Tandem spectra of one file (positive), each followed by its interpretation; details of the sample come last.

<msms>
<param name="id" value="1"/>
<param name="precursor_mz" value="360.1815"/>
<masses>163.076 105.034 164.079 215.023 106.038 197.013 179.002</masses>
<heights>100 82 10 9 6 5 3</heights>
<label>"C10H11O2+ loss of C10H15NO3" "C7H5O+" "" "" "" "" ""</label>
</msms>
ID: Tentatively Di(propylene glycol) dibenzoate, CC(COCC(C)OC(=O)c1ccccc1)OC(=O)c1ccccc1 (C20H22O5, [M+NH4]+). Class: Benzene and substituted derivatives. tR 402 s.
Structure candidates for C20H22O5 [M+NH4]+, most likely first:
Di(propylene glycol) dibenzoate, CC(COCC(C)OC(=O)c1ccccc1)OC(=O)c1ccccc1 0.63
2-(2-benzoyloxypropoxy)propyl benzoate, CC(COC(=O)c1ccccc1)OCC(C)OC(=O)c1ccccc1 0.14
2-(1-benzoyloxypropan-2-yloxy)propyl benzoate, CC(COC(=O)c1ccccc1)OC(C)COC(=O)c1ccccc1 0.06
3-(3-benzoyloxypropoxy)propyl benzoate, O=C(OCCCOCCCOC(=O)c1ccccc1)c1ccccc1 0.04
none of these 0.13

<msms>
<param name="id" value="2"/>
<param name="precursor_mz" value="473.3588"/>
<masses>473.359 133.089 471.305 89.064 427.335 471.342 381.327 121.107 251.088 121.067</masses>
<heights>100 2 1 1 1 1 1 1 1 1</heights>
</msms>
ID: Ion formula probably C30H49O4+. This scan alone may not settle the call. tR 427 s.

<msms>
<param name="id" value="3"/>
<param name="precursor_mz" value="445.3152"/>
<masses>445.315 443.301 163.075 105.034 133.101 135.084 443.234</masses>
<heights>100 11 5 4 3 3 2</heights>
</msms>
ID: Ion formula probably C22H46NaO7+. This ion alone may not settle the call. tR 397 s.

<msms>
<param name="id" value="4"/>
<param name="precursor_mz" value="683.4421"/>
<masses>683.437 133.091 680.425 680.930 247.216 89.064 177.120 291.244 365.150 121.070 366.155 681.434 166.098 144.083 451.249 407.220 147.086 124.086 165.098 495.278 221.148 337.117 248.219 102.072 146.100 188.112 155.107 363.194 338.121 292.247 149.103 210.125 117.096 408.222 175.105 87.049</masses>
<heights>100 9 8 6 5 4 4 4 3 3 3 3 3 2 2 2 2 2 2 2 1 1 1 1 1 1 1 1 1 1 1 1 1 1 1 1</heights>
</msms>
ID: Ion formula probably C35H64NaO11+. This scan alone may not settle the call. tR 419 s.

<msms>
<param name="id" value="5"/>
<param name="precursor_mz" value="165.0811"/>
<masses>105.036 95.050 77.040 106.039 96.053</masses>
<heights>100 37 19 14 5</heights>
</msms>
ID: Ion formula probably C10H11O2+. What was isolated is the M+2 isotope of that ion. tR 409 s.

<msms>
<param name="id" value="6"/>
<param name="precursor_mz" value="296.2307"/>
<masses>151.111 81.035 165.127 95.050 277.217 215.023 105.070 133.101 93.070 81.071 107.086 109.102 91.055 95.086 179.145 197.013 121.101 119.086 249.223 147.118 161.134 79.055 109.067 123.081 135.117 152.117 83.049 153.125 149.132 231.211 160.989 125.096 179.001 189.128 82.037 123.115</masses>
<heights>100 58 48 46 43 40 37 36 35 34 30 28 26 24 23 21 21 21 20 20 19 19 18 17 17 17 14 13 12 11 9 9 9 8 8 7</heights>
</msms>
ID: Tentatively the lipid FA 18:3;O (C18H30O3, [M+H]+). What was isolated is the M+1 isotope of that ion. tR 407 s.

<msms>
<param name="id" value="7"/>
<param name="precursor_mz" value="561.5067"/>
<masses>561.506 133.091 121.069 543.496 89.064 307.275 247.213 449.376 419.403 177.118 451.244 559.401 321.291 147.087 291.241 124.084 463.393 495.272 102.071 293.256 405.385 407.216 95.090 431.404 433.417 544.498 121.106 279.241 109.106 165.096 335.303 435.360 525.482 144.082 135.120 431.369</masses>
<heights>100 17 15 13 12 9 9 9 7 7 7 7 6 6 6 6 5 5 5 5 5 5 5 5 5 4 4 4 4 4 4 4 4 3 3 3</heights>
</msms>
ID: Precursor loses H2O to 543.496, 2 H2O to 525.482. tR 414 s.

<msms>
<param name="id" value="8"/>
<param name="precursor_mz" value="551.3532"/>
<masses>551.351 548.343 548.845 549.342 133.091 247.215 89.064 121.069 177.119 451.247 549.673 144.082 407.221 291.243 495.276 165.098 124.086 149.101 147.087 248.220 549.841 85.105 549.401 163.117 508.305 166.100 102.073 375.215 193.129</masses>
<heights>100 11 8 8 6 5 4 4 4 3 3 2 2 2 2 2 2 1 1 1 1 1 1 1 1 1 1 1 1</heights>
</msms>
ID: Ion formula probably C29H52NaO8+. This ion alone may not settle the call. tR 421 s.

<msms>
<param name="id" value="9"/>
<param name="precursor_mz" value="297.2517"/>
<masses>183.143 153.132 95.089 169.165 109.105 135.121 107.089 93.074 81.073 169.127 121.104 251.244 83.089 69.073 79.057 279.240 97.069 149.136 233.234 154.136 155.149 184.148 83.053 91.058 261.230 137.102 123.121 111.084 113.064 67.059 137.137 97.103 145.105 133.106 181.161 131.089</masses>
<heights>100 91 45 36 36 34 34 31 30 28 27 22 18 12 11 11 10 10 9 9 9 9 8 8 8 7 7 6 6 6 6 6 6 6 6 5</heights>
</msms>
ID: Precursor loses H2O to 279.240, CH2O2 to 251.244. tR 425 s.

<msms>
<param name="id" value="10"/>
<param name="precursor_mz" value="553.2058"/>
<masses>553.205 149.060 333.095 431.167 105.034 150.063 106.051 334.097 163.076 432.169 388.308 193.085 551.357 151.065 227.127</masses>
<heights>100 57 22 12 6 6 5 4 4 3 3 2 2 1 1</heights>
<label>"C28H34NaO10+ (precursor)" "C9H9O2+" "" "" "C7H5O+" "" "" "" "C10H11O2+" "" "" "" "" "" ""</label>
</msms>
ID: Likely formula C28H34O10 ([M+Na]+, ion C28H34NaO10+). tR 406 s.
Structure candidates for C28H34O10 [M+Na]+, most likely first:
bis[2-(2-benzoyloxyethoxy)ethyl] hexanedioate, O=C(CCCCC(=O)OCCOCCOC(=O)c1ccccc1)OCCOCCOC(=O)c1ccccc1 0.30
none of these 0.70

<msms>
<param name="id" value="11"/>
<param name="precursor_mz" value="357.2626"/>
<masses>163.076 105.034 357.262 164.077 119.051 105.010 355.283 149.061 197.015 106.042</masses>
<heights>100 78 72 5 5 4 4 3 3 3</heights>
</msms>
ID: Ranked ion formulas (unconfirmed): C20H37O5+ 0.58. Top candidate: [M+H]+ of C20H36O5. If C20H37O5+: peaks explained: 163.076 C10H11O2+, 119.051 C8H7O+, 105.034 C7H5O+. tR 396 s.

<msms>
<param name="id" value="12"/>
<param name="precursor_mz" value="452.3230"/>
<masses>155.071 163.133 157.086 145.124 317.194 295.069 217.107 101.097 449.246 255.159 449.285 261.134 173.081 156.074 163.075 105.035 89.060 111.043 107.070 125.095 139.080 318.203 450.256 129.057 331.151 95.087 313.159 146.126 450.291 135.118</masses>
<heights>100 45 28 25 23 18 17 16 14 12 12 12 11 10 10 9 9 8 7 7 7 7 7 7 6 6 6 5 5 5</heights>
<label>"C8H11O3+" "C8H19O3+" "C8H13O3+" "C8H17O2+" "" "" "C10H17O5+" "C6H13O+" "" "" "" "" "C8H13O4+" "" "C10H11O2+" "C7H5O+" "C4H9O2+" "C6H7O2+" "C4H11O3+" "C8H13O+" "" "" "" "" "" "C7H11+" "" "" "" "C10H15+"</label>
</msms>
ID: Tentatively Bis[2-(2-butoxyethoxy)ethyl] hexandioate, CCCCOCCOCCOC(=O)CCCCC(=O)OCCOCCOCCCC (C22H42O8, [M+NH4]+). tR 399 s.
Structure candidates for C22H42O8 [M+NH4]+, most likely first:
Bis[2-(2-butoxyethoxy)ethyl] hexandioate, CCCCOCCOCCOC(=O)CCCCC(=O)OCCOCCOCCCC 0.66
bis[2-[2-(2-methylpropoxy)ethoxy]ethyl] hexanedioate, CC(C)COCCOCCOC(=O)CCCCC(=O)OCCOCCOCC(C)C 0.05
none of these 0.29

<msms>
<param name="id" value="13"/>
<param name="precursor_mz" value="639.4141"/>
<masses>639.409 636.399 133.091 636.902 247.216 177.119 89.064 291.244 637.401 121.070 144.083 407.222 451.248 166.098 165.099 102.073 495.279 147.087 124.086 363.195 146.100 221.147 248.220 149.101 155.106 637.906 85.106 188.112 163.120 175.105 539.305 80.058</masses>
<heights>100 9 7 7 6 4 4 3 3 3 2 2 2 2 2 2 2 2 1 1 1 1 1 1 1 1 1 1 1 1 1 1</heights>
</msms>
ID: Ion formula probably C33H60NaO10+. This scan alone may not settle the call. tR 418 s.

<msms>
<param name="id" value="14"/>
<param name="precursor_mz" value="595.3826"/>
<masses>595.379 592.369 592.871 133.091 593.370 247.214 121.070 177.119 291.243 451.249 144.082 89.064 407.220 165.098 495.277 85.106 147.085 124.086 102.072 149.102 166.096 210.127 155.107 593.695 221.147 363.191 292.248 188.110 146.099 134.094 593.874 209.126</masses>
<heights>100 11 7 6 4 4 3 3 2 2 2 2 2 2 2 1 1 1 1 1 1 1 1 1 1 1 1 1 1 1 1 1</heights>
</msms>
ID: Ion formula probably C31H56NaO9+. This scan alone may not settle the call. tR 421 s.

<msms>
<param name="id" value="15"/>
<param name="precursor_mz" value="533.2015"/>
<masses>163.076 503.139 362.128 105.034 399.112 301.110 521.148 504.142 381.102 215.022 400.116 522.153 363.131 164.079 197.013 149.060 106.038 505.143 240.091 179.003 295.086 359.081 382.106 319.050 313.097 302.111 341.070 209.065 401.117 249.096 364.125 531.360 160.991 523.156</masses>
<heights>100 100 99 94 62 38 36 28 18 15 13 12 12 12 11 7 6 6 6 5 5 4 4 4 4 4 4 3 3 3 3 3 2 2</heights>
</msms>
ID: Ion formula probably C26H26FN8O4+. This spectrum alone may not be enough to confirm it. tR 404 s.
Structure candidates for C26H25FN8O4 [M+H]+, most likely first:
C#CCN(Cc1cc2c(=O)[nH]c(C)nc2cc1C)c1ccc(C(=O)NC(CCc2nn[nH]n2)C(=O)O)c(F)c1 0.50
none of these 0.50

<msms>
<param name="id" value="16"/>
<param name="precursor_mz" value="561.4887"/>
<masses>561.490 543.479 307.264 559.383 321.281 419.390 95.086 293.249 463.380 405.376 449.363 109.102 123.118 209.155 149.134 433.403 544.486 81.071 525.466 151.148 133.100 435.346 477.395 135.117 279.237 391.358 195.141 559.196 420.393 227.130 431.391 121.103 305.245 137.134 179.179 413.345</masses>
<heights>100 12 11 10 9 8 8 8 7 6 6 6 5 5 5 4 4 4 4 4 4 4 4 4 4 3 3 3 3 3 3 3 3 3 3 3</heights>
<label>"C36H65O4+ (precursor)" "C36H63O3+ loss of H2O" "C20H35O2+" "" "C21H37O2+" "C28H51O2+ loss of C8H14O2" "C7H11+" "C19H33O2+" "C29H51O4+ loss of C7H14" "C27H49O2+ loss of C9H16O2" "C28H49O4+ loss of C8H16" "C8H13+" "C9H15+" "C13H21O2+" "C11H17+" "C29H53O2+ loss of C7H12O2" "" "C6H9+" "C36H61O2+ loss of 2 H2O" "C11H19+" "C10H13+" "C27H47O4+ loss of C9H18" "C30H53O4+ loss of C6H12" "C10H15+" "" "C26H47O2+ loss of C10H18O2" "" "" "" "C12H19O4+" "C29H51O2+ loss of C7H14O2" "C9H13+" "C20H33O2+" "C10H17+" "C13H23+" ""</label>
</msms>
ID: Ion formula probably C36H65O4+. Class: Fatty Acyls. tR 409 s.

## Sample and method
Sample origin: Homo sapiens
Mass spectrometer: maXis
Preparation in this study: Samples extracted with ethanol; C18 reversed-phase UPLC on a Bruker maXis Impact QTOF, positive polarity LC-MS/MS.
Sample metadata: material: skin swab; method: C18 RP-UPLC maXis Impact positive mode; clinical group: healthy late preterm infant
Keywords: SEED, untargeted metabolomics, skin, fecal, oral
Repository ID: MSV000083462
